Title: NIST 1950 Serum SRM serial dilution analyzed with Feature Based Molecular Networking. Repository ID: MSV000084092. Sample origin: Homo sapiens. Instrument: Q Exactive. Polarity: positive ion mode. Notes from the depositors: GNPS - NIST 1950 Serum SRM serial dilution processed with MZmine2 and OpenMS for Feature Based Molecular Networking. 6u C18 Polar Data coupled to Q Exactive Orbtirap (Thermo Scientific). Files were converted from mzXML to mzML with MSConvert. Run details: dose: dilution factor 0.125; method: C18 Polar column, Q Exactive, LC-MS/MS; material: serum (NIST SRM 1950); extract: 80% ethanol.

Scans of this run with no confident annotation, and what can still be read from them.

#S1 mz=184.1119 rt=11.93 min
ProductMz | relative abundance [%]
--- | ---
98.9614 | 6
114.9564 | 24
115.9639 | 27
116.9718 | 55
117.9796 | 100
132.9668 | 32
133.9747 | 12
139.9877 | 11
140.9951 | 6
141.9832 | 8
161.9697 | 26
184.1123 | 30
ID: Reads as inorganic or metal-containing ion. Confidence 0.80.

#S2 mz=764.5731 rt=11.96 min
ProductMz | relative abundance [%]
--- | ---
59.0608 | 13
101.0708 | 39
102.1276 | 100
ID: No confident formula. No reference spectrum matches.

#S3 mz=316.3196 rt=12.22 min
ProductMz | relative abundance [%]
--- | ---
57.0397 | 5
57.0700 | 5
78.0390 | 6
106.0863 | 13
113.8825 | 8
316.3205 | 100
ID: Tentative composition C19H42NO2+. Confidence 0.52.
Peak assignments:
  57.0700: C4H9+
  106.0863: C4H12NO2+
  316.3205: C19H42NO2+ precursor
Structure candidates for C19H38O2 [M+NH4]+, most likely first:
  FA 19:0, CCCCCCCCCCCCCCCCCCC(=O)O, p=0.30
  Methyl stearate, CCCCCCCCCCCCCCCCCC(=O)OC, p=0.04
  other, p=0.66

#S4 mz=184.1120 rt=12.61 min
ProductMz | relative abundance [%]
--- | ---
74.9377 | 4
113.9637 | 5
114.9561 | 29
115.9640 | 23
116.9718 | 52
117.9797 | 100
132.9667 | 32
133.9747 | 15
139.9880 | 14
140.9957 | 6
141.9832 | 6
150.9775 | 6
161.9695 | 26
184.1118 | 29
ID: Reads as inorganic or metal-containing ion. Confidence 0.80.

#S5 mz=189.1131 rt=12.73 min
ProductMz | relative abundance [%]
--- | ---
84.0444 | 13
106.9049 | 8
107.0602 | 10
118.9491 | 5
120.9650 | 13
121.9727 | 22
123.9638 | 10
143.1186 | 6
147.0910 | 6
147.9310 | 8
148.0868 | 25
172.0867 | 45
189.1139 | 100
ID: Ion formula C10H13N4+; adduct and structure open.

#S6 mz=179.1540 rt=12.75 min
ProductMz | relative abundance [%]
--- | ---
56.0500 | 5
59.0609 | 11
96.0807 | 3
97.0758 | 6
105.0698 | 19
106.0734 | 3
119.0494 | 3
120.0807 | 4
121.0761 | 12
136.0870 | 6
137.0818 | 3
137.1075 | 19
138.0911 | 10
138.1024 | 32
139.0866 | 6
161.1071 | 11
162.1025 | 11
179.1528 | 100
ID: Tentative composition C11H19N2+.

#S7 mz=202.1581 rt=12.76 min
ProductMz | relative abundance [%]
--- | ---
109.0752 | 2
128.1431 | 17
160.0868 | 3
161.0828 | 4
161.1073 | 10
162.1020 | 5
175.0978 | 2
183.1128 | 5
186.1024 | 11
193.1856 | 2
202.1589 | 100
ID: No confident formula. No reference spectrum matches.

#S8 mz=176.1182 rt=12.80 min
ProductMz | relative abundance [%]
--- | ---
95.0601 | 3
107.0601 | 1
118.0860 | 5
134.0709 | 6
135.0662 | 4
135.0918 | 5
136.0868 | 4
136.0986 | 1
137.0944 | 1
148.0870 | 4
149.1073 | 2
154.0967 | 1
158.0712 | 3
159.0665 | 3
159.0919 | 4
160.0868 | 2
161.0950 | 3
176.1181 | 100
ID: Tentative composition C10H14N3+. Confidence 0.76.
Peak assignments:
  95.0601: C5H7N2+ (loss of C5H7N)
  107.0601: C6H7N2+ (loss of C4H7N)
  134.0709: C7H8N3+ (loss of C3H6)
  135.0918: C8H11N2+ (loss of C2H3N)
  136.0868: C7H10N3+ (loss of C3H4)
  136.0986: C8H12N2+•
  137.0944: C7H11N3+•
  148.0870: C8H10N3+ (loss of C2H4)
  149.1073: C9H13N2+ (loss of HCN)
  159.0919: C10H11N2+ (loss of NH3)
  160.0868: C9H10N3+ (loss of CH4)
  161.0950: C9H11N3+•
  176.1181: C10H14N3+ precursor

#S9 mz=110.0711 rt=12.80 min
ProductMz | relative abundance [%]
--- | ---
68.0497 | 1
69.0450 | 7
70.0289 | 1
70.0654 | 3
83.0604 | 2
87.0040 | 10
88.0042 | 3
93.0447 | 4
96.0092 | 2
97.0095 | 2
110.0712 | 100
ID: Ion formula C5H8N3+; adduct and structure open.

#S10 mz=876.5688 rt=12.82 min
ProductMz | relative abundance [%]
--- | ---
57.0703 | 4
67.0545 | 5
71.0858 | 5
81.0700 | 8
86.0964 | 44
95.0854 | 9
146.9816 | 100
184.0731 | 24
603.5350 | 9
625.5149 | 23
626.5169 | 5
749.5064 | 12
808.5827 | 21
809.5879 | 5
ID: No confident formula. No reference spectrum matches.

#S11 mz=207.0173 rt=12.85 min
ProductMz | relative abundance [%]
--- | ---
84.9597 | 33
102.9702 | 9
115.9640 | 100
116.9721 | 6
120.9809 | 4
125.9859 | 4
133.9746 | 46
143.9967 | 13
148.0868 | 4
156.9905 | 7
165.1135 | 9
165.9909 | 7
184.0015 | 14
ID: Reads as inorganic or metal-containing ion. Confidence 0.80.

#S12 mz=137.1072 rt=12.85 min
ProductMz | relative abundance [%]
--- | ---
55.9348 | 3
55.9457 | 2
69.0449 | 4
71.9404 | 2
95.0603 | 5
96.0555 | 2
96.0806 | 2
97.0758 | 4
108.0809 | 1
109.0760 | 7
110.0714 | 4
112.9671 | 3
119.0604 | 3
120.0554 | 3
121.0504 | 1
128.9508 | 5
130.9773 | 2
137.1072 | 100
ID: Tentative composition C8H13N2+.

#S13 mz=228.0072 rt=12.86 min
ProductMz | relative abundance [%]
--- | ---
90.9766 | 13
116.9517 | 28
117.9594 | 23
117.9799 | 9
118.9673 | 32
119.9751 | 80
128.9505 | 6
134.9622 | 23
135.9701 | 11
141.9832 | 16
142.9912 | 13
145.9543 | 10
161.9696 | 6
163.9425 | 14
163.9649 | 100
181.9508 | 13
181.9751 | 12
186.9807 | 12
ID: Reads as inorganic or metal-containing ion. Confidence 0.80.

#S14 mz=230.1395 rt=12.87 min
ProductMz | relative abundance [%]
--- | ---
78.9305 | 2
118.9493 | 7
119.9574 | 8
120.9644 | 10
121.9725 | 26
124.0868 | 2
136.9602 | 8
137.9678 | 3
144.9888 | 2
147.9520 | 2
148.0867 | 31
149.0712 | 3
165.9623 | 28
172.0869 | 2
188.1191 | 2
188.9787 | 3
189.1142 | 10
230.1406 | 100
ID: Tentative composition C12H16N5+.

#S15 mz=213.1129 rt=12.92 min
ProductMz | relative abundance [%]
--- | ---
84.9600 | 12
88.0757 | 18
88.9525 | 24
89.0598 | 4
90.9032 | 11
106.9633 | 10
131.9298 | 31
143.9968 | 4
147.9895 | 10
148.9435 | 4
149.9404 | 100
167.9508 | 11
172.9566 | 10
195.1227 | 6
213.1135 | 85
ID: Reads as inorganic or metal-containing ion. Confidence 0.80.

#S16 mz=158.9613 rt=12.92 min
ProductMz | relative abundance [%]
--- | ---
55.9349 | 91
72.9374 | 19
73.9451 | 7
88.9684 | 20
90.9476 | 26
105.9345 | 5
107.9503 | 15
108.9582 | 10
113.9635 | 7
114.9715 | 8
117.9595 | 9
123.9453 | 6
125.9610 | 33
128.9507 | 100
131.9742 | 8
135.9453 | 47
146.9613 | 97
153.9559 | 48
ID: Reads as inorganic or metal-containing ion. Confidence 0.80.

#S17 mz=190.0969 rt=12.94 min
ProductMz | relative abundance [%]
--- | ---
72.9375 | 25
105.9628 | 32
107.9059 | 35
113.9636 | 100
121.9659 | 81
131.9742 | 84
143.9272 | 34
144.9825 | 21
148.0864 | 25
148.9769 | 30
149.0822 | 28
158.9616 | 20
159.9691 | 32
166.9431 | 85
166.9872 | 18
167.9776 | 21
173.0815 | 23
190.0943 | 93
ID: Reads as inorganic or metal-containing ion. Confidence 0.80.

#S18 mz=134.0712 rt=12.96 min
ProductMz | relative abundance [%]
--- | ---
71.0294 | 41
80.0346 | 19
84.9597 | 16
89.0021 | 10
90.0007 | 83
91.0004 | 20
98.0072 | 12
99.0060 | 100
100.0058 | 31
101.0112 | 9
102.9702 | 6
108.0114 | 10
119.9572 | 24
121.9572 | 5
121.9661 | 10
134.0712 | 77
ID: Tentative composition C7H8N3+. The call may need more than this one scan. Much of the strong signal is not assigned to this ion.

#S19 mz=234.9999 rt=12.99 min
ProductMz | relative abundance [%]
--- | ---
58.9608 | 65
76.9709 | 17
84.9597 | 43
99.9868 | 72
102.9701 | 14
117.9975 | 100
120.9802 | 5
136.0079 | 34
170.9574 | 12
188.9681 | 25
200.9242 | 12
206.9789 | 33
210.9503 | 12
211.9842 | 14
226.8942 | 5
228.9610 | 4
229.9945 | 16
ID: Reads as inorganic or metal-containing ion. Confidence 0.80.

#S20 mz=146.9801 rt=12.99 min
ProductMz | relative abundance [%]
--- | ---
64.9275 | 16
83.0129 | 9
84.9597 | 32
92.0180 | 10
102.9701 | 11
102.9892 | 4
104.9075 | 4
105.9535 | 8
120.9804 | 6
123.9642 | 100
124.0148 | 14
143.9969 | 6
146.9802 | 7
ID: Reads as inorganic or metal-containing ion. Confidence 0.80.

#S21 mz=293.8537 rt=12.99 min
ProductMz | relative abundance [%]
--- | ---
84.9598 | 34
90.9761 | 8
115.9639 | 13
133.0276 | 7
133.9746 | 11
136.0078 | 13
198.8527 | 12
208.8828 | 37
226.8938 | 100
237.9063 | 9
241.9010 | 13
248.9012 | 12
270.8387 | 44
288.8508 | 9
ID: Reads as inorganic or metal-containing ion. Confidence 0.80.

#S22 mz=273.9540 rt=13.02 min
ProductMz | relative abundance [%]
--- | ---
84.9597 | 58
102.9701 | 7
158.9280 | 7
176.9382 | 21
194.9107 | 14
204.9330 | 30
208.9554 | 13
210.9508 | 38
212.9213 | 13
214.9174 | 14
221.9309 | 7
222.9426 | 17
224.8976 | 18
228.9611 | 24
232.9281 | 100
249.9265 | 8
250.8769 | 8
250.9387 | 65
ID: Reads as inorganic or metal-containing ion. Confidence 0.80.

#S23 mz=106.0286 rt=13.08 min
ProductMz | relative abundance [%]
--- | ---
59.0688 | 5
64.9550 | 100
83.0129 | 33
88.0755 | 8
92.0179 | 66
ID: No confident formula. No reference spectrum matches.

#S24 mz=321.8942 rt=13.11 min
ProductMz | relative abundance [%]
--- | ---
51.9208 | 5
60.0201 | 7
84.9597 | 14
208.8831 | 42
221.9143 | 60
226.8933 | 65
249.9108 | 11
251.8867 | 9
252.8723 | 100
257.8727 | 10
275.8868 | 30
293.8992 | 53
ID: Reads as inorganic or metal-containing ion. Confidence 0.80.

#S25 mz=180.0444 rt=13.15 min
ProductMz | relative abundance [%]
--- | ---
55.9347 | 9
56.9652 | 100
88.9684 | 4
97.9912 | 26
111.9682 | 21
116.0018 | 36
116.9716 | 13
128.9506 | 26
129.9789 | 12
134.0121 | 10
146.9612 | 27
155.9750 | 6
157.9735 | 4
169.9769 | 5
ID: Probably not a sample metabolite as such: calcium adduct ion, CaC6H10N3O+. Confidence 0.94.
